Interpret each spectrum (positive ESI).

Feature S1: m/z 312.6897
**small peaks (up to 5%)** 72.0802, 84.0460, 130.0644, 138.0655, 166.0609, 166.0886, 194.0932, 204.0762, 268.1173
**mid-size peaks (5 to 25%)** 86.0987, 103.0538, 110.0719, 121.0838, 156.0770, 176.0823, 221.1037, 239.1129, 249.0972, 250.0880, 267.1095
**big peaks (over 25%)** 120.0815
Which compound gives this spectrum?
Small ions: 110.0719 C5H8N3+. Commonly read as 110.0719 (histidine immonium), though other structures fit. No formula scored well. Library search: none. Elutes at 3.7 min.

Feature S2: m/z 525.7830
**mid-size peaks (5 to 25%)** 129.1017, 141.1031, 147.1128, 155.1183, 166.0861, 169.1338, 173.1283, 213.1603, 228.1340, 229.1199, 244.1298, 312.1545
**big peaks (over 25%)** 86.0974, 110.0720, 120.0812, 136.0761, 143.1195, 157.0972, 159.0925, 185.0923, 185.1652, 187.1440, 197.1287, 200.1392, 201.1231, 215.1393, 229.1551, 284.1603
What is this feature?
Small ions: 169.1338 C9H17N2O+, 159.0925 C10H11N2+, 157.0972 C7H13N2O2+, 155.1183 C8H15N2O+, 141.1031 C7H13N2O+, 110.0720 C5H8N3+. Commonly read as 159.0925 (tryptophan immonium), 110.0720 (histidine immonium), though other structures fit. No formula scored well. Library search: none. Elutes at 3.8 min.

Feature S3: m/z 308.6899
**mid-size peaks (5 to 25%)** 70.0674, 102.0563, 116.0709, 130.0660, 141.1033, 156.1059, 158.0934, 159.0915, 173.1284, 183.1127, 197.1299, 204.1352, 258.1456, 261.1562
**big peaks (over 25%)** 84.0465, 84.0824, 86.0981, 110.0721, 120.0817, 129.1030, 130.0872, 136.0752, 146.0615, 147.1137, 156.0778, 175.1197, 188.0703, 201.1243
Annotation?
No formula scored well. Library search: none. Elutes at 3.0 min.

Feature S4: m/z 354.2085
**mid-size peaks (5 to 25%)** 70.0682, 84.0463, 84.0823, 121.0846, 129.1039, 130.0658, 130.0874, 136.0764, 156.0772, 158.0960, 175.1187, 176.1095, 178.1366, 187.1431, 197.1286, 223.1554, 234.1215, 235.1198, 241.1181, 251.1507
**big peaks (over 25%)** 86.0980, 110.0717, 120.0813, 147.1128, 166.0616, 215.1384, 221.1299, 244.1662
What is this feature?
Small ions: 130.0658 C9H8N+, 110.0717 C5H8N3+. Commonly read as 110.0717 (histidine immonium), though other structures fit. No formula scored well. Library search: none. Elutes at 3.5 min.

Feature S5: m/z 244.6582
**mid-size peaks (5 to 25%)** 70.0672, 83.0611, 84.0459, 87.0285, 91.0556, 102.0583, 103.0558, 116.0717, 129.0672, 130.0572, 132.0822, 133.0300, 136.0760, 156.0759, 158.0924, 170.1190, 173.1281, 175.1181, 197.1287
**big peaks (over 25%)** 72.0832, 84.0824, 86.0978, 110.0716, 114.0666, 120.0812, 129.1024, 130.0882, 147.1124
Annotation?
No formula scored well. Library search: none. Elutes at 2.7 min.

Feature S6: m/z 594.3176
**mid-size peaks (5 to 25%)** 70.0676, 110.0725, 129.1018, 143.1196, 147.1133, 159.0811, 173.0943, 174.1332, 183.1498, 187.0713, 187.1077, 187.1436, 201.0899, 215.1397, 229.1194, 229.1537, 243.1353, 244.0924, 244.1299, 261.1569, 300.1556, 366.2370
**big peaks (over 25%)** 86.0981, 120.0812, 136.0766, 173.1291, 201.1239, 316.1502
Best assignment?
Small ions: 173.1291 C8H17N2O2+. No formula scored well. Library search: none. Elutes at 3.6 min.

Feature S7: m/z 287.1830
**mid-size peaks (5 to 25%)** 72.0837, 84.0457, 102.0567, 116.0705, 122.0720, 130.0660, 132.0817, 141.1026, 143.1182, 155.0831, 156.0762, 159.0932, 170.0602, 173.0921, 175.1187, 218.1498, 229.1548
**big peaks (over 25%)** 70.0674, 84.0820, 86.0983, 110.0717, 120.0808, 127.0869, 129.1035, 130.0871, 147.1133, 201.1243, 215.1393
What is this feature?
Small ions: 143.1182 C7H15N2O+, 141.1026 C7H13N2O+, 127.0869 C6H11N2O+, 122.0720 C6H8N3+, 110.0717 C5H8N3+. Commonly read as 110.0717 (histidine immonium), though other structures fit. No formula scored well. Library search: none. Elutes at 3.0 min.

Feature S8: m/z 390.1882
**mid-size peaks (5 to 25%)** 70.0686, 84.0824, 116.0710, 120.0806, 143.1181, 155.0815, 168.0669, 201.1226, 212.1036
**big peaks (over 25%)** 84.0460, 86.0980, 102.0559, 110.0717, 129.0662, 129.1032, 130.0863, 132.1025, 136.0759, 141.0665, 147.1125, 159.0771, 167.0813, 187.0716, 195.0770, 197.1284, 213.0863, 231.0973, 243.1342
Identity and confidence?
Ion formula probably C16H28N3O8+. Estimated probability 0.69. Elutes at 2.8 min.
Candidates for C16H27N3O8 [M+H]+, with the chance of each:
- Glu-Glu-Leu, CC(C)CC(NC(=O)C(CCC(=O)O)NC(=O)C(N)CCC(=O)O)C(=O)O, p=8%
- Glu-Glu-Ile, CCC(C)C(NC(=O)C(CCC(=O)O)NC(=O)C(N)CCC(=O)O)C(=O)O, p=5%
- something else, p=87%
Annotated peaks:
- 102.0559 C4H8NO2+
- 110.0717 C5H8N3+
- 116.0710 C5H10NO2+
- 129.0662 C5H9N2O2+
- 132.1025 C6H14NO2+
- 141.0665 C6H9N2O2+
- 143.1181 C7H15N2O+
- 155.0815 C7H11N2O2+
- 159.0771 C6H11N2O3+
- 167.0813 C8H11N2O2+
- 168.0669 C8H10NO3+
- 187.0716 C7H11N2O4+
- 195.0770 C9H11N2O3+
- 197.1284 C10H17N2O2+
- 212.1036 C9H14N3O3+
- 231.0973 C9H15N2O5+
- 243.1342 C11H19N2O4+

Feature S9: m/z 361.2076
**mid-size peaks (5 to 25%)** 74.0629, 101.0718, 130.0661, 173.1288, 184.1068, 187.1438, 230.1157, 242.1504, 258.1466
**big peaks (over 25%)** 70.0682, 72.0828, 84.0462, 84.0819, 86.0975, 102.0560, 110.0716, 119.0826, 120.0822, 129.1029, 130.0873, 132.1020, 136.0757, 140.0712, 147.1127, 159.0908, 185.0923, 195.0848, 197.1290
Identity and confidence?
C15H29N4O6+; most likely C15H28N4O6 as [M+H]+. No structure assigned. Estimated probability 0.90. Elutes at 2.8 min.
Annotated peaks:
- 84.0819 C5H10N+
- 86.0975 C5H12N+
- 101.0718 C4H9N2O+
- 102.0560 C4H8NO2+
- 110.0716 C5H8N3+
- 119.0826 C4H11N2O2+
- 130.0661 C9H8N+
- 132.1020 C6H14NO2+
- 140.0712 C7H10NO2+
- 173.1288 C8H17N2O2+
- 185.0923 C8H13N2O3+
- 187.1438 C9H19N2O2+
- 197.1290 C10H17N2O2+
- 242.1504 C11H20N3O3+

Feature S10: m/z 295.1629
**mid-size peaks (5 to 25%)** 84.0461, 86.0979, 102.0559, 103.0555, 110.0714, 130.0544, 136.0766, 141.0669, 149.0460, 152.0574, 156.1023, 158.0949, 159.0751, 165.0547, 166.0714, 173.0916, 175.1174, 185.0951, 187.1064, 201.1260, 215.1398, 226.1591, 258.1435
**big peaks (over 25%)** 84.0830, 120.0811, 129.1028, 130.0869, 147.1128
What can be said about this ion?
Small ions: 156.1023 C8H14NO2+, 110.0714 C5H8N3+. Commonly read as 110.0714 (histidine immonium), though other structures fit. No formula scored well. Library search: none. Elutes at 2.3 min.

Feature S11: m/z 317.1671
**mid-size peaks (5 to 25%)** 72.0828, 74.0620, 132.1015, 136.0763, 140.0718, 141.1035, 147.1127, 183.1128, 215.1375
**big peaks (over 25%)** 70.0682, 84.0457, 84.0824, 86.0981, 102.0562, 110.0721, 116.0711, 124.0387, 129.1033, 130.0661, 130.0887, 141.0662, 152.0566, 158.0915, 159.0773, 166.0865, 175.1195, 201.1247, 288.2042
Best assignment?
Small ions: 116.0711 C5H10NO2+, 110.0721 C5H8N3+. Commonly read as 110.0721 (histidine immonium), though other structures fit. No formula scored well. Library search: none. Elutes at 2.5 min.

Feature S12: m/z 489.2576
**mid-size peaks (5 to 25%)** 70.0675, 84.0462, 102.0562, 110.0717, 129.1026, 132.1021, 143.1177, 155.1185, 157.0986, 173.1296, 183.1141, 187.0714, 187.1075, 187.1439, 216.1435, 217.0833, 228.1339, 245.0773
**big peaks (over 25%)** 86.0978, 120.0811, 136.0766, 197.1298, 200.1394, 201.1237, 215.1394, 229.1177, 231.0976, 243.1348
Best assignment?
Small ions: 155.1185 C8H15N2O+, 132.1021 C6H14NO2+, 110.0717 C5H8N3+. No formula scored well. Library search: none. Elutes at 3.3 min.

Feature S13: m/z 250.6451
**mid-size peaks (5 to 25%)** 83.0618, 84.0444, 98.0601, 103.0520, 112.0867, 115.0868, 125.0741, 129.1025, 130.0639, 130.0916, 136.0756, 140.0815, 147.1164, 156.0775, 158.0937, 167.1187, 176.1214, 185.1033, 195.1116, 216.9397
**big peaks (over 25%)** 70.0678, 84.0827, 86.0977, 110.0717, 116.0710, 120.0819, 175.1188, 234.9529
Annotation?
No formula scored well. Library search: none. Elutes at 2.5 min.

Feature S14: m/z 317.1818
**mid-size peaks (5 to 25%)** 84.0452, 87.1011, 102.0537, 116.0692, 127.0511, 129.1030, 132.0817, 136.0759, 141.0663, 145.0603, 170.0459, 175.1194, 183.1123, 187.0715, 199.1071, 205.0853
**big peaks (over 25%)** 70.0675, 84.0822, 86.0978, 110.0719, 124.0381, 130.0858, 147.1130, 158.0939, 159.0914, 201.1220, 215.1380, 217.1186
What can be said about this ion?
Ion formula probably C13H25N4O5+. This spectrum alone may not be enough to confirm it. Estimated probability 0.63. Elutes at 2.4 min.
Candidates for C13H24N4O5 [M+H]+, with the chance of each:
- Gln-Ala-Val, CC(NC(=O)C(N)CCC(N)=O)C(=O)NC(C(=O)O)C(C)C, p=30%
- something else, p=70%
Annotated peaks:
- 84.0452 C4H6NO+
- 110.0719 C5H8N3+
- 124.0381 C4H4N4O+•
- 127.0511 C5H7N2O2+
- 132.0817 C9H10N+
- 141.0663 C6H9N2O2+
- 145.0603 C5H9N2O3+
- 159.0914 C10H11N2+
- 170.0459 C7H8NO4+
- 175.1194 C6H15N4O2+
- 187.0715 C7H11N2O4+
- 205.0853 C10H11N3O2+•
- 217.1186 C9H17N2O4+

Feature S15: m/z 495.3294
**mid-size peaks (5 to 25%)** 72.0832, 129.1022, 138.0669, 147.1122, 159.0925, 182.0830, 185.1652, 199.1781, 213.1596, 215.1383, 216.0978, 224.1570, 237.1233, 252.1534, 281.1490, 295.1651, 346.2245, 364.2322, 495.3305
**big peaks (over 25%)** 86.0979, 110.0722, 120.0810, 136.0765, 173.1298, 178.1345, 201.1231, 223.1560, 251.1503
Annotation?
C24H43N6O5+; most likely C24H42N6O5 as [M+H]+. No structure assigned. Estimated probability 0.81. Elutes at 3.6 min.
Annotated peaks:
- 110.0722 C5H8N3+
- 138.0669 C6H8N3O+
- 159.0925 C10H11N2+
- 173.1298 C8H17N2O2+
- 178.1345 C10H16N3+
- 185.1652 C10H21N2O+
- 213.1596 C11H21N2O2+
- 216.0978 C8H14N3O4+
- 223.1560 C11H19N4O+
- 237.1233 C12H17N2O3+
- 251.1503 C12H19N4O2+
- 346.2245 C18H28N5O2+
- 495.3305 precursor

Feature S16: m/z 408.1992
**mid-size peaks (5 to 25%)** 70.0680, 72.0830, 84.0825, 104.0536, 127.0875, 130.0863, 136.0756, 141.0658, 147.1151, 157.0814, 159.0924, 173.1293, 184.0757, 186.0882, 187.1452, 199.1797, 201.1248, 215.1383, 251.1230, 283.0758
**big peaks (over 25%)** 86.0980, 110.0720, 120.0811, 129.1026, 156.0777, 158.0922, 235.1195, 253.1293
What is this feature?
Ion formula probably C17H26N7O5+. Estimated probability 0.57. Elutes at 3.4 min.
Candidates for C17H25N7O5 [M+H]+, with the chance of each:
- Feldamycin, CC(NC(Cc1cnc[nH]1)C(=O)O)C(C(=O)O)N(C)C(=O)C(N)Cc1cnc[nH]1, p=40%
- something else, p=60%
Annotated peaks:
- 110.0720 C5H8N3+
- 127.0875 C6H11N2O+
- 141.0658 C6H9N2O2+
- 156.0777 C6H10N3O2+
- 158.0922 C6H12N3O2+
- 159.0924 C10H11N2+
- 173.1293 C8H17N2O2+
- 184.0757 C12H10NO+
- 186.0882 C7H12N3O3+
- 187.1452 C9H19N2O2+
- 201.1248 C9H17N2O3+
- 235.1195 C11H15N4O2+

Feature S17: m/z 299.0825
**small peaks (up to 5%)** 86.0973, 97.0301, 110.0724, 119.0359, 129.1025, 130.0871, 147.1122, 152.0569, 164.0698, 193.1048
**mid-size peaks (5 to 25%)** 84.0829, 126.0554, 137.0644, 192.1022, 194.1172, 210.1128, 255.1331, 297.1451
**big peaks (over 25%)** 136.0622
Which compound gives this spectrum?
Small ions: 126.0554 C6H8NO2+. No formula scored well. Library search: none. Elutes at 2.6 min.

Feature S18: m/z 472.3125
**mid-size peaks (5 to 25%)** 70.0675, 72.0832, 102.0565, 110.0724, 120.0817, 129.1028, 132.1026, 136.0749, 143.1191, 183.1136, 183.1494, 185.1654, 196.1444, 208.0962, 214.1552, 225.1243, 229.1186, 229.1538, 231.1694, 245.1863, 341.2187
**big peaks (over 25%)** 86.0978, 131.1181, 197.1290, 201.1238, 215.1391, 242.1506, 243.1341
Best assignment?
C22H42N5O6+; most likely C22H41N5O6 as [M+H]+. No structure assigned. Estimated probability 0.82. Elutes at 3.7 min.
Annotated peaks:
- 110.0724 C5H8N3+
- 131.1181 C6H15N2O+
- 132.1026 C6H14NO2+
- 143.1191 C7H15N2O+
- 183.1136 C9H15N2O2+
- 183.1494 C10H19N2O+
- 185.1654 C10H21N2O+
- 196.1444 C10H18N3O+
- 197.1290 C10H17N2O2+
- 201.1238 C9H17N2O3+
- 208.0962 C9H12N4O2+•
- 214.1552 C10H20N3O2+
- 225.1243 C11H17N2O3+
- 229.1186 C10H17N2O4+
- 242.1506 C11H20N3O3+
- 243.1341 C11H19N2O4+
- 245.1863 C12H25N2O3+
- 341.2187 C16H29N4O4+

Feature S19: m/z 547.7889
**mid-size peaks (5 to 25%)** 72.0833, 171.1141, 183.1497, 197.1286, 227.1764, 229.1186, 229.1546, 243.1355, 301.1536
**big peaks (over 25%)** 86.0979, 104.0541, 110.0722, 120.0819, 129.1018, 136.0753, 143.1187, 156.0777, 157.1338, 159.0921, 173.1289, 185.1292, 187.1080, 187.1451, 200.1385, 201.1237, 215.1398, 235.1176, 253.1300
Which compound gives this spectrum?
Small ions: 173.1289 C8H17N2O2+, 159.0921 C10H11N2+, 157.1338 C8H17N2O+, 156.0777 C6H10N3O2+, 143.1187 C7H15N2O+. Commonly read as 159.0921 (tryptophan immonium), though other structures fit. No formula scored well. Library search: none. Elutes at 3.9 min.

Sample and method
Species: Mus musculus
Mass spectrometer: maXis
Study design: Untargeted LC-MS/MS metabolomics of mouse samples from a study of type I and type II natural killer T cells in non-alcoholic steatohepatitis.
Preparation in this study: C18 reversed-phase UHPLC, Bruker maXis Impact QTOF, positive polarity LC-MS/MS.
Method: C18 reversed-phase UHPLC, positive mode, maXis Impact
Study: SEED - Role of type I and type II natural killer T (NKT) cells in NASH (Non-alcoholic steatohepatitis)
